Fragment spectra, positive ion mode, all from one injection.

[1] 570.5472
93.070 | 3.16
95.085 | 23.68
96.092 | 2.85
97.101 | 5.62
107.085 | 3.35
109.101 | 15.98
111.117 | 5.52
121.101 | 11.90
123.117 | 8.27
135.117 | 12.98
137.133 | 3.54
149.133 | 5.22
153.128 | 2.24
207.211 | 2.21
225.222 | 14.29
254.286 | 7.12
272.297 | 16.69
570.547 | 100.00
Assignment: Small ions: 153.128 C10H17O+, 149.133 C11H17+, 137.133 C10H17+, 135.117 C10H15+, 123.117 C9H15+, 121.101 C9H13+, 111.117 C8H15+, 109.101 C8H13+, 107.085 C8H11+, 97.101 C7H13+, 95.085 C7H11+, 93.070 C7H9+. Eluted at 16.3 min.

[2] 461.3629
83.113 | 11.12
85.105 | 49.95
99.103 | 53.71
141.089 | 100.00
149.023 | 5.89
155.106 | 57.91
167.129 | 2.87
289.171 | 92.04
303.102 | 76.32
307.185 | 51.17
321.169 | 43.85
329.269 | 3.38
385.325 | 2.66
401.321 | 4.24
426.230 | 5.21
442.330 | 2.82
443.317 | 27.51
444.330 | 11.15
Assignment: The ion is C29H49O4+. This scan alone may not settle the call. Some main peaks are unassigned, so the spectrum may be mixed. Eluted at 16.3 min.

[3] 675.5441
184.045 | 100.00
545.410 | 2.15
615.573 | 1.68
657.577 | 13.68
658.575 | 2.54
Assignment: Ion formula probably C37H76N2O6P+. This scan alone may not settle the call. Eluted at 16.4 min.

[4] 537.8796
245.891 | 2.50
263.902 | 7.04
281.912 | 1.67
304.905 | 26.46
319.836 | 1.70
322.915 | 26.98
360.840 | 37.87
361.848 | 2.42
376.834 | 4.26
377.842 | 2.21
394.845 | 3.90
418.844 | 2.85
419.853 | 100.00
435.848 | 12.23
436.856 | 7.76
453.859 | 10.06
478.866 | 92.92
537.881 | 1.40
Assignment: Likely inorganic or metal-containing ion. (p = 0.80). Eluted at 16.4 min.

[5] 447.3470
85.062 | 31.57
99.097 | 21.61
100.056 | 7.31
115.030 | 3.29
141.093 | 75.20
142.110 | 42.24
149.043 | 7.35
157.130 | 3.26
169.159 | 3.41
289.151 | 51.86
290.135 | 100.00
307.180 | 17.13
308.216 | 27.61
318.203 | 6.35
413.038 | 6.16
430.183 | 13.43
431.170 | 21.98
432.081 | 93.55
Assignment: Ion formula probably C28H47O4+. Some main peaks are unassigned, so the spectrum may be mixed. Eluted at 16.5 min.

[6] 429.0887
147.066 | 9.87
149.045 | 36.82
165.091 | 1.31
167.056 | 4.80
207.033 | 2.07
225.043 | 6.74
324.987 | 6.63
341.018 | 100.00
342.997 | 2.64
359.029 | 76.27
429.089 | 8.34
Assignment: Likely siloxane background ion. (p = 0.95). Eluted at 16.5 min.

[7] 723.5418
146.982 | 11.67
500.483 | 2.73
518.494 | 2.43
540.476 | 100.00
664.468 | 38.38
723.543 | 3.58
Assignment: Tentatively the lipid SM 34:2;O2 (C39H77N2O6P, [M+Na]+). (p = 0.55). Eluted at 16.5 min.
Annotated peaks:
146.982 C2H5NaO4P+
664.468 C36H68NNaO6P+ loss of C3H9N
723.543 precursor

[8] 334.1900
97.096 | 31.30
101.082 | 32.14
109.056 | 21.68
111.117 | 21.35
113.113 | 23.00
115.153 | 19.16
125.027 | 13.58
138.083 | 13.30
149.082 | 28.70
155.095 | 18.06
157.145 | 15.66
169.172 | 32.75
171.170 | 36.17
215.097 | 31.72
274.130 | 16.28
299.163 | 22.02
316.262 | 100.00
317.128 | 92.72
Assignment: Small ions: 157.145 C7H17N4+, 111.117 C8H15+, 101.082 C3H9N4+. Eluted at 16.6 min.

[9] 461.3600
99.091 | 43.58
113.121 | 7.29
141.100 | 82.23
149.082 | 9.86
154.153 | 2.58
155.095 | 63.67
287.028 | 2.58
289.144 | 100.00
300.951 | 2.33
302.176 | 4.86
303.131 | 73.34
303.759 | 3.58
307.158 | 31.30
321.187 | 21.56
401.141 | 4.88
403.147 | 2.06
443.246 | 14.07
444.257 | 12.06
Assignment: Small ions: 149.082 C7H9N4+, 99.091 C5H11N2+. Eluted at 16.7 min.

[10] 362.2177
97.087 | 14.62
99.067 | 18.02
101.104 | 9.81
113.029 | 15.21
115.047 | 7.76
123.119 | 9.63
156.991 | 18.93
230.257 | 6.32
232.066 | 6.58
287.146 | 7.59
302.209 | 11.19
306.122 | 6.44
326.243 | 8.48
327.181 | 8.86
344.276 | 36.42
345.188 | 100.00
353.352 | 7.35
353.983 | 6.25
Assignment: The ion is C17H32NO7+. This scan alone may not settle the call. Eluted at 16.8 min.

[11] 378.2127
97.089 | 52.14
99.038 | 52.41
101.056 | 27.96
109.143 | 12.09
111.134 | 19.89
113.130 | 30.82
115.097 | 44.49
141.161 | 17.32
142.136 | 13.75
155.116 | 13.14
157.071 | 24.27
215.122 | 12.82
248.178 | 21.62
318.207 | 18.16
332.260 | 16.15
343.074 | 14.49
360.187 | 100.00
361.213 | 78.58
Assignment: Small ions: 115.097 C4H11N4+. Eluted at 16.9 min.

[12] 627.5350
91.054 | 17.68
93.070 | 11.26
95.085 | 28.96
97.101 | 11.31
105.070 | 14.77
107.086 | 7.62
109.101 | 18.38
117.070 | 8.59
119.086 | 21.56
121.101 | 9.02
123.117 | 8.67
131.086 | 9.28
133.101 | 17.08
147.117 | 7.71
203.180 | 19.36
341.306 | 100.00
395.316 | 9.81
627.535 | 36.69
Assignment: Ion formula probably C41H71O4+. Eluted at 17.2 min.
Annotated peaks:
91.054 C7H7+
93.070 C7H9+
95.085 C7H11+
97.101 C7H13+
105.070 C8H9+
107.086 C8H11+
109.101 C8H13+
117.070 C9H9+
119.086 C9H11+
121.101 C9H13+
123.117 C9H15+
131.086 C10H11+
133.101 C10H13+
147.117 C11H15+
203.180 C15H23+
341.306 C21H41O3+
395.316 C24H43O4+
627.535 precursor

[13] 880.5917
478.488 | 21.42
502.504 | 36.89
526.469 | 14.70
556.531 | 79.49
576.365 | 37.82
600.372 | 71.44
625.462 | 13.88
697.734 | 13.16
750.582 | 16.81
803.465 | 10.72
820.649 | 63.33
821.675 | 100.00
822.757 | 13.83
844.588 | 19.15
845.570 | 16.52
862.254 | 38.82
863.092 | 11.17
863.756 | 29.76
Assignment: Ion formula probably C45H87NO13P+. This scan alone may not settle the call. Eluted at 17.4 min.

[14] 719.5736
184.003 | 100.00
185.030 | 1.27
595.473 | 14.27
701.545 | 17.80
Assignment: Ion formula probably C39H80N2O7P+. This scan alone may not settle the call. Eluted at 17.6 min.

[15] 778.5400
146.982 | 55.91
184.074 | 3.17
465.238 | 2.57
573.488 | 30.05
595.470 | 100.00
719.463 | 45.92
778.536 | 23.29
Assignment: Ion formula probably C42H78NNaO8P+. Class: Glycerophospholipids. (p = 0.51). Eluted at 17.6 min.
Annotated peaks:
146.982 C2H5NaO4P+
719.463 C39H69NaO8P+ loss of C3H9N
778.536 precursor

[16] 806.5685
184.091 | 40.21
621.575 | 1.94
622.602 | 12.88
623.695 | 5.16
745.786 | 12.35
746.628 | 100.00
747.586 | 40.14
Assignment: Ion formula probably C46H81NO8P+. This scan alone may not settle the call. Some main peaks are unassigned, so the spectrum may be mixed. Eluted at 17.8 min.

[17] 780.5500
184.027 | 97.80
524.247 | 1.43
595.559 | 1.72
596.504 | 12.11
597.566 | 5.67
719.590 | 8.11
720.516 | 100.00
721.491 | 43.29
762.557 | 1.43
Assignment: Ion formula probably C44H79NO8P+. This scan alone may not settle the call. Some main peaks are unassigned, so the spectrum may be mixed. Eluted at 17.8 min.

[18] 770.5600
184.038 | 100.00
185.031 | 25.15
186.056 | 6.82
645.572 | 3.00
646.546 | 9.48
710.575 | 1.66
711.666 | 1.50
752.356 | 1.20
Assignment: Ion formula probably C43H79NO8P+. Eluted at 17.8 min.

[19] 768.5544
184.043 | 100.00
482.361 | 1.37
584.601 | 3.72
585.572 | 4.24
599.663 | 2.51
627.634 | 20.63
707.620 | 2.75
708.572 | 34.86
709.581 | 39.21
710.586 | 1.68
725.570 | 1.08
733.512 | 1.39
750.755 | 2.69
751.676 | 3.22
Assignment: Ion formula probably C43H79NO8P+. Eluted at 18.0 min.

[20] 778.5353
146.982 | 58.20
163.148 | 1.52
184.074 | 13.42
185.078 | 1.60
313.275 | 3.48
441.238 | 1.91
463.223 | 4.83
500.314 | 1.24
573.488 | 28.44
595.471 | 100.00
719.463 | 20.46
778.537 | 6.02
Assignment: Ion formula probably C42H78NNaO8P+. Class: Glycerophospholipids. (p = 0.51). Eluted at 18.1 min.
Annotated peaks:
146.982 C2H5NaO4P+
463.223 C23H37NaO6P+
573.488 C37H65O4+
719.463 C39H69NaO8P+ loss of C3H9N
778.537 precursor

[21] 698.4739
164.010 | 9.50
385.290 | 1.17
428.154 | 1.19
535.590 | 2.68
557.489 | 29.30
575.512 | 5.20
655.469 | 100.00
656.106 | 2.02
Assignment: Likely formula C36H70NO8P ([M+Na]+, ion C36H70NNaO8P+). This scan alone may not settle the call. (p = 0.93). Eluted at 18.2 min.
Annotated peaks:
557.489 C35H66NaO3+ loss of CH4NO5P
655.469 C35H69NaO7P+ loss of HNCO

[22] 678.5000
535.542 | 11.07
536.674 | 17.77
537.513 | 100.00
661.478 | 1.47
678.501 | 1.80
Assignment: Ion formula probably C44H69ClNO2+. This scan alone may not settle the call. Some main peaks are unassigned, so the spectrum may be mixed. Eluted at 18.2 min.

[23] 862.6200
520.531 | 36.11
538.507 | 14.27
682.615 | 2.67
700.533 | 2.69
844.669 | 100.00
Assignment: The ion is C46H88NO13+. This scan alone may not settle the call. Some main peaks are unassigned, so the spectrum may be mixed. Eluted at 18.4 min.

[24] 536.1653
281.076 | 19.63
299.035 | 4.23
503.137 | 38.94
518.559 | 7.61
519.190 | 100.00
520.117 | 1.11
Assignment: Likely siloxane background ion. This scan alone may not settle the call. (p = 0.93). Eluted at 18.8 min.

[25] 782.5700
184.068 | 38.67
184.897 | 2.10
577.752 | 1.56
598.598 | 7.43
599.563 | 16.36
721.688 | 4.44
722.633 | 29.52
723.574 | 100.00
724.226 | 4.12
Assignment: Ion formula probably C44H81NO8P+. This scan alone may not settle the call. Eluted at 19.1 min.

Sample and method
Mass spectrometer: LTQ Velos ETD
Method: LC-MS/MS lipidomics, positive mode
Run type: pooled QC
Study: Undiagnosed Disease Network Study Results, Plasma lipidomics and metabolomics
